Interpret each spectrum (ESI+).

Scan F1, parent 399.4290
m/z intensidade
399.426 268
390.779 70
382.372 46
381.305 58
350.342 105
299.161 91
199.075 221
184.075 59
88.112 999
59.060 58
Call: Low-mass fragments fit 88.112 C5H14N+, 59.060 C2H7N2+. Ranked ion formulas (unconfirmed): C25H55N2O+ 0.11. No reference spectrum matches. Retention 282 s.

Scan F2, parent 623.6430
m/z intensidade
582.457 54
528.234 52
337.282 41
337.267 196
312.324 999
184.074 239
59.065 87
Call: The ion is C40H83N2O2+. A better scan would help confirm this. Retention 283 s.
Annotated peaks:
312.324: C20H42NO+

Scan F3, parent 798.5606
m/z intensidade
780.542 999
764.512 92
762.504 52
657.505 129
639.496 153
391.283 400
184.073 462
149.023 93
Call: Ion formula probably C44H81NO9P+. A better scan would help confirm this. Retention 273 s.
Annotated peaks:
391.283: C24H39O4+
149.023: C8H5O3+

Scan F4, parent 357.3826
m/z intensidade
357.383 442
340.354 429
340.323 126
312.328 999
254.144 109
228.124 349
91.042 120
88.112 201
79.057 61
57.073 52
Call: Mass differences fit C2H7N to 312.328. Low-mass fragments fit 88.112 C5H14N+. No formula scored well. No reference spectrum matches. Retention 282 s.

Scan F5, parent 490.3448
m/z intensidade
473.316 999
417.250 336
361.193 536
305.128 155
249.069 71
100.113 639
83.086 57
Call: Ion formula probably C29H49NO3P+. Retention 279 s.
Annotated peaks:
473.316: C29H46O3P+ loss of NH3
361.193: C21H30O3P+
305.128: C17H22O3P+
83.086: C6H11+

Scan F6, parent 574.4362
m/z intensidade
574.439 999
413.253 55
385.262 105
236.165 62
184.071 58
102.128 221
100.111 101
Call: Low-mass fragments fit 102.128 C6H16N+, 100.111 C6H14N+. No formula scored well. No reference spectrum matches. Retention 280 s.

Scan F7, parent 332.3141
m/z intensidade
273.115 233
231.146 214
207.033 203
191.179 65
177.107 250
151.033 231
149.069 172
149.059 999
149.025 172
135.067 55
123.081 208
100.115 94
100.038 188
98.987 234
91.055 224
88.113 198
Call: Low-mass fragments fit 123.081 C8H11O+, 88.113 C5H14N+. No formula scored well. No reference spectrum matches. Retention 284 s.

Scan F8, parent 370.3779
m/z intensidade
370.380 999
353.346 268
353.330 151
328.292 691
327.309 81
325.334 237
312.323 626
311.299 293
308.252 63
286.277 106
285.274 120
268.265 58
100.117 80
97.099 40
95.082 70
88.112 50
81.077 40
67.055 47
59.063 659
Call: Low-mass fragments fit 88.112 C5H14N+, 67.055 C5H7+. No formula scored well. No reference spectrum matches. Retention 282 s.

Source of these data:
Source: Mus musculus
Study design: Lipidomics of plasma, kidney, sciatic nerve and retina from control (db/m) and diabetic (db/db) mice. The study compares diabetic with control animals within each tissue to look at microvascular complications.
This injection: material: kidney; enos background: +/+; genotype: db/m; health: control
Data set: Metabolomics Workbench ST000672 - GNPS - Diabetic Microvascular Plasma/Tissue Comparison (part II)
